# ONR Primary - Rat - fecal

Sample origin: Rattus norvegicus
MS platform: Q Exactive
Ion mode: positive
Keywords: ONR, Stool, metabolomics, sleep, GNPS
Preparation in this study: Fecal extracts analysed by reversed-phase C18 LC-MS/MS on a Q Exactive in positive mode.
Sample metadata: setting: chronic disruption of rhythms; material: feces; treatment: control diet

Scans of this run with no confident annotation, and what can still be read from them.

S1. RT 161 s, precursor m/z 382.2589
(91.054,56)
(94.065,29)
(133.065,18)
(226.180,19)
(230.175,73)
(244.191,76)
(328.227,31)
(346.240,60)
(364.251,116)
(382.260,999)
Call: Ion C21H36NO5+, likely [M+H]+ of C21H35NO5; structure open. (p = 0.94).
Annotated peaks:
- 91.054: C7H7+
- 94.065: C6H8N+
- 133.065: C9H9O+
- 226.180: C13H24NO2+
- 230.175: C12H24NO3+
- 244.191: C13H26NO3+
- 328.227: C21H30NO2+
- 382.260: precursor

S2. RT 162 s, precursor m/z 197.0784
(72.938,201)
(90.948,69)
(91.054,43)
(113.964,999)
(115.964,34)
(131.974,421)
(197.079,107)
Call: Likely inorganic or metal-containing ion. (p = 0.80)

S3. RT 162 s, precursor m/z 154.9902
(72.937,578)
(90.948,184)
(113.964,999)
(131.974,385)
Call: Likely inorganic or metal-containing ion. (p = 0.80)

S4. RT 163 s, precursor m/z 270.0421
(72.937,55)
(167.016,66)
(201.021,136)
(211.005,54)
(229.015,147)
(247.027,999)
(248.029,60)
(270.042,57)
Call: Probably not a sample metabolite as such: iron adduct ion, FeC10H16NO4+. (p = 0.66)

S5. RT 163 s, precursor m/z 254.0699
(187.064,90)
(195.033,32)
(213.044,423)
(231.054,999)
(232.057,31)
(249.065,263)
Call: Likely metal adduct ion. (p = 0.73)

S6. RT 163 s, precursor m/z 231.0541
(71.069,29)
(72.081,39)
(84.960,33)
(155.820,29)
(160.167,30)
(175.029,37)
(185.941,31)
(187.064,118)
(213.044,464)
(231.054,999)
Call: Likely metal adduct ion. A better scan would help confirm this. (p = 0.93)

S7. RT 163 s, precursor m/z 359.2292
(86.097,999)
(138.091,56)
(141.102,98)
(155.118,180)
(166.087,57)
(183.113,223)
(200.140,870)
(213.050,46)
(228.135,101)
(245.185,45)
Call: Tentatively Asn-Ile-Leu, CCC(C)C(NC(=O)C(N)CC(N)=O)C(=O)NC(CC(C)C)C(=O)O or a related isomer (C16H30N4O5, [M+H]+). (p = 0.52).
Annotated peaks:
- 86.097: C5H12N+
- 138.091: C8H12NO+
- 141.102: C7H13N2O+
- 155.118: C8H15N2O+
- 183.113: C9H15N2O2+
- 200.140: C9H18N3O2+
- 228.135: C10H18N3O3+
- 245.185: C12H25N2O3+

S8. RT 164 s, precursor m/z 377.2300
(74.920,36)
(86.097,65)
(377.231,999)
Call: Tentative composition C17H34N3O4S+. The selected precursor is its M+1 isotope peak. (p = 0.67)

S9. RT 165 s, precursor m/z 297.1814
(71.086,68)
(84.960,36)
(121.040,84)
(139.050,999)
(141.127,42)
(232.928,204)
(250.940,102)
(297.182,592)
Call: By mass alone: 139.050 C6H7N2O2+, 71.086 C5H11+. Candidate ion formulas, none certain: C15H25N2O4+ (59% of fragment height).

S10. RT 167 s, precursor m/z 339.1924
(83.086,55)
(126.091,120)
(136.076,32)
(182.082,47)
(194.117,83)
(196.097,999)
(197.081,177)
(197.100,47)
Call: By mass alone: 126.091 C7H12NO+, 83.086 C6H11+. Candidate ion formulas, none certain: C17H27N2O5+ (89% of fragment height).

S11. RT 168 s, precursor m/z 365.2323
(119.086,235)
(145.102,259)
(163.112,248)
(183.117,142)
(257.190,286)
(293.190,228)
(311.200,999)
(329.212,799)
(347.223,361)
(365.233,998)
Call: Ion C21H33O5+, likely [M+H]+ of C21H32O5; structure open. (p = 0.83).
Annotated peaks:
- 119.086: C9H11+
- 145.102: C11H13+
- 163.112: C11H15O+
- 183.117: C14H15+
- 257.190: C18H25O+
- 293.190: C21H25O+
- 311.200: C21H27O2+
- 329.212: C21H29O3+
- 347.223: C21H31O4+
- 365.233: precursor
Ranked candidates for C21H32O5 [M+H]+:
- 3a,11b,21-Trihydroxy-20-oxo-5b-pregnan-18-al, CC12CCC(O)CC1CCC1C2C(O)CC2(C=O)C(C(=O)CO)CCC12 (0.27)
- Tetrahydrocortisone, CC12CCC(O)CC1CCC1C2C(=O)CC2(C)C1CCC2(O)C(=O)CO (0.16)
- Tetrahydroaldosterone, CC12CCC(O)CC1CCC1C2C2CC3(C(O)O2)C(C(=O)CO)CCC13 (0.05)
- not listed (0.52)

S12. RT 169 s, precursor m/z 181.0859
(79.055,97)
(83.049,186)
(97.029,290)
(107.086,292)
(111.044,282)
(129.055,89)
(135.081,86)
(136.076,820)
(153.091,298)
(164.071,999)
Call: Tentative composition C10H13O3+. Much of the strong signal is not assigned to this ion.

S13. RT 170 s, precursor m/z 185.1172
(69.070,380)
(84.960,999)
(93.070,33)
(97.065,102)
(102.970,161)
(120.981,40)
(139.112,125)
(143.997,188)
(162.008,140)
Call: Ion C10H17O3+, likely [M+H]+ of C10H16O3; structure open. Much of the strong signal is not assigned to this ion.

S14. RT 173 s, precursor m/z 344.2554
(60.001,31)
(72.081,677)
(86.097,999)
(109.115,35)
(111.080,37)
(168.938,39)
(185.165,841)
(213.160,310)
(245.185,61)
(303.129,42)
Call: Tentatively Val-Leu-Ile, CCC(C)C(NC(=O)C(CC(C)C)NC(=O)C(N)C(C)C)C(=O)O or a related isomer (C17H33N3O4, [M+H]+). (p = 0.52).
Annotated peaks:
- 72.081: C4H10N+
- 86.097: C5H12N+
- 185.165: C10H21N2O+
- 213.160: C11H21N2O2+
Ranked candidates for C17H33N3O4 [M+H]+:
- Val-Ile-Ile, CCC(C)C(NC(=O)C(NC(=O)C(N)C(C)C)C(C)CC)C(=O)O (0.06)
- Val-Ile-Leu, CCC(C)C(NC(=O)C(N)C(C)C)C(=O)NC(CC(C)C)C(=O)O (0.04)
- Val-Leu-Ile, CCC(C)C(NC(=O)C(CC(C)C)NC(=O)C(N)C(C)C)C(=O)O (0.03)
- not listed (0.87)

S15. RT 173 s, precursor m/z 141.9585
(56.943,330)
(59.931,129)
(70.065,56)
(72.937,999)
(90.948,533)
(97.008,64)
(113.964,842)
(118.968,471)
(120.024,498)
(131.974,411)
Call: Likely inorganic or metal-containing ion. (p = 0.80)

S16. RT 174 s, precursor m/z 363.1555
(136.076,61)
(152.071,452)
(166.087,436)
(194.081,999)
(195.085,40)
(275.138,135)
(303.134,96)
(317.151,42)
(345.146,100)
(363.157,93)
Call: Tentative composition C18H23N2O6+. (p = 0.50).
Annotated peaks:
- 136.076: C8H10NO+
- 152.071: C8H10NO2+
- 166.087: C9H12NO2+
- 194.081: C10H12NO3+
- 275.138: C15H19N2O3+
- 303.134: C16H19N2O4+
- 317.151: C17H21N2O4+
- 345.146: C18H21N2O5+
- 363.157: precursor

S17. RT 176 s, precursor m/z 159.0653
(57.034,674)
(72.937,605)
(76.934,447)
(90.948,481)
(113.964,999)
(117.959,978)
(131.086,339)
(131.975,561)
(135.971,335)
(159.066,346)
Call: Tentative composition C7H11O4+. A better scan would help confirm this. Much of the strong signal is not assigned to this ion.

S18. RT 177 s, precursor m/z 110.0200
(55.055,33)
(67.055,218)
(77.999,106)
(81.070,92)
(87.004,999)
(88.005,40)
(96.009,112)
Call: Probably not a sample metabolite as such: magnesium adduct ion, MgC2H4N3O+. A better scan would help confirm this. (p = 0.90)

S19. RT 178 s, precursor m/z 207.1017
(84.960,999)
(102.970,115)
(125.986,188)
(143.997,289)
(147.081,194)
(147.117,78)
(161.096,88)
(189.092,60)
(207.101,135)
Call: Probably not a sample metabolite as such: calcium adduct ion, CaC6H19N2O3+. (p = 0.75)

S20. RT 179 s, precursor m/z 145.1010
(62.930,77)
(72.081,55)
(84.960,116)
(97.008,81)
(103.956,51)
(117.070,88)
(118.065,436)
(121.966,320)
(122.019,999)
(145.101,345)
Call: Tentative composition C11H13+. Possibly formed in the source. Much of the strong signal is not assigned to this ion.

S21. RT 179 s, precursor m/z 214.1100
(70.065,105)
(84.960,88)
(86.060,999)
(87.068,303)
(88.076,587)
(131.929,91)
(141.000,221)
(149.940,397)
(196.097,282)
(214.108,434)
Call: Ion C10H16NO4+, likely [M+H]+ of C10H15NO4; structure open. (p = 0.79).
Annotated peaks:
- 70.065: C4H8N+
- 86.060: C4H8NO+
- 88.076: C4H10NO+
- 196.097: C10H14NO3+
- 214.108: precursor

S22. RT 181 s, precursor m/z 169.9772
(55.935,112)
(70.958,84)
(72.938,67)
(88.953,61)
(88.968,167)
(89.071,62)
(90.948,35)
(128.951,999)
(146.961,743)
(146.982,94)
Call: Likely inorganic or metal-containing ion. (p = 0.80)

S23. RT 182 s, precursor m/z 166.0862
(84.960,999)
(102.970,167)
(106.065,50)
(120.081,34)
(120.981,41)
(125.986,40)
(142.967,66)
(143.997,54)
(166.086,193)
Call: Ion formula C9H12NO2+; adduct and structure open. Much of the strong signal is not assigned to this ion.

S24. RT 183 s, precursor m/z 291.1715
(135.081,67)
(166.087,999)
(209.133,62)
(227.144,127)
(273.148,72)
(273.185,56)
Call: Tentative composition C19H24NaO+. This ion alone may not settle the call. Much of the strong signal is not assigned to this ion.

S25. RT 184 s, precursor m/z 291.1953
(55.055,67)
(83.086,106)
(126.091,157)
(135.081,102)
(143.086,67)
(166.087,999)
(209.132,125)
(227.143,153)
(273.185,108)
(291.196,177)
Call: Ion formula C18H27O3+; adduct and structure open. A better scan would help confirm this. Much of the strong signal is not assigned to this ion.

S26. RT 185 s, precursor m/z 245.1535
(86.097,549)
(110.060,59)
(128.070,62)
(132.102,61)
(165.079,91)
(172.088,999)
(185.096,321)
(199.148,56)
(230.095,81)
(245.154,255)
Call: By mass alone: 86.097 C5H12N+.

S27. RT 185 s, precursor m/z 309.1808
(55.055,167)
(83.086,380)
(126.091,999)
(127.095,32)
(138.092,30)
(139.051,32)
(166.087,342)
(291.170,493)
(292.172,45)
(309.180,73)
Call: Ion C16H25N2O4+, likely [M+H]+ of C16H24N2O4; structure open. Class: Carboxylic acids and derivatives. A better scan would help confirm this. (p = 0.88).
Annotated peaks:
- 55.055: C4H7+
- 83.086: C6H11+
- 126.091: C7H12NO+
- 166.087: C9H12NO2+
- 291.170: C16H23N2O3+
- 309.180: precursor
Ranked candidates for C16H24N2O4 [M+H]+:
- COC(=O)C(CC(C)C)NC(=O)C(N)Cc1ccc(O)cc1 (in silico) (0.17)
- not listed (0.83)

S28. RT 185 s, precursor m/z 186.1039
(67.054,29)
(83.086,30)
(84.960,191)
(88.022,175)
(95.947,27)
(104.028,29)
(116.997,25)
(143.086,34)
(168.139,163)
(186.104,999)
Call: By mass alone: 143.086 C11H11+, 83.086 C6H11+, 67.054 C5H7+.

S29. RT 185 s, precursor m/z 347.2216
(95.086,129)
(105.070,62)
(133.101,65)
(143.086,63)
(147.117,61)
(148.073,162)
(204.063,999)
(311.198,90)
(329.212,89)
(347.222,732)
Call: Ion formula C21H31O4+; adduct and structure open.

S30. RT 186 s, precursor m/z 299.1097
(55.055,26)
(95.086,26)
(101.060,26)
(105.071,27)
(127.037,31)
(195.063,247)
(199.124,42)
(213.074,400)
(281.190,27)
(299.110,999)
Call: [M+Na]+ of C12H20O7; best candidate, uncertain: 3R-[3R-(3R-Hydroxybutyryloxy)-butyryloxy)buteric acid, CC(O)CC(=O)OC(C)CC(=O)OC(C)CC(=O)O. (p = 0.67).
Annotated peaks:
- 55.055: C4H7+
- 95.086: C7H11+
- 101.060: C5H9O2+
- 105.071: C8H9+
- 127.037: C4H8NaO3+
- 195.063: C8H12NaO4+
- 213.074: C8H14NaO5+
- 299.110: precursor
Ranked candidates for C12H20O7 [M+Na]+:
- 3R-[3R-(3R-Hydroxybutyryloxy)-butyryloxy)buteric acid, CC(O)CC(=O)OC(C)CC(=O)OC(C)CC(=O)O (0.67)
- not listed (0.33)

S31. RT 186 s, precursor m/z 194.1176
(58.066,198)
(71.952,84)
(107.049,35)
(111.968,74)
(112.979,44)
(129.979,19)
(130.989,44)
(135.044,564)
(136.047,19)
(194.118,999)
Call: Ion C11H16NO2+, likely [M]+ of C11H16NO2; structure open. (p = 0.80).
Annotated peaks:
- 58.066: C3H8N+
- 107.049: C7H7O+
- 135.044: C8H7O2+
- 194.118: precursor
Ranked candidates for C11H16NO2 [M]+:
- (4-carboxyphenyl)methyl-trimethylazanium, C[N+](C)(C)Cc1ccc(C(=O)O)cc1 (0.48)
- (3-carboxyphenyl)methyl-trimethylazanium, C[N+](C)(C)Cc1cccc(C(=O)O)c1 (0.03)
- not listed (0.49)

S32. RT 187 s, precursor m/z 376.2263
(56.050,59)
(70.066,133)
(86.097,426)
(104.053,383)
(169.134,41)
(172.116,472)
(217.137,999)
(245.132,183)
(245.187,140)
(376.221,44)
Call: Ion C17H34N3O4S+, likely [M+H]+ of C17H33N3O4S; structure open. A better scan would help confirm this. (p = 0.90).
Annotated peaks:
- 56.050: C3H6N+
- 70.066: C4H8N+
- 86.097: C5H12N+
- 104.053: C4H10NS+
- 169.134: C9H17N2O+
- 172.116: C9H18NS+
- 217.137: C10H21N2OS+
- 245.132: C11H21N2O2S+
- 245.187: C12H25N2O3+

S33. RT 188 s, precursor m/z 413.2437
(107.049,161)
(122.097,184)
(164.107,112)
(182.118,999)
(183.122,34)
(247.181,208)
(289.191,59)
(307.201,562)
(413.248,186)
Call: Tentative composition C24H33N2O4+. (p = 0.79).
Annotated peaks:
- 107.049: C7H7O+
- 122.097: C8H12N+
- 164.107: C10H14NO+
- 182.118: C10H16NO2+
- 247.181: C15H23N2O+
- 289.191: C17H25N2O2+
- 307.201: C17H27N2O3+
- 413.248: precursor

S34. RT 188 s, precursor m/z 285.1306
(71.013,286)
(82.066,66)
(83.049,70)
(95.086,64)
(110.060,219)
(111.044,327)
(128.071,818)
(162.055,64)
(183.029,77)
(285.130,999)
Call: By mass alone: 128.071 C6H10NO2+, 110.060 C6H8NO+, 95.086 C7H11+, 83.049 C5H7O+, 82.066 C5H8N+, 71.013 C3H3O2+.
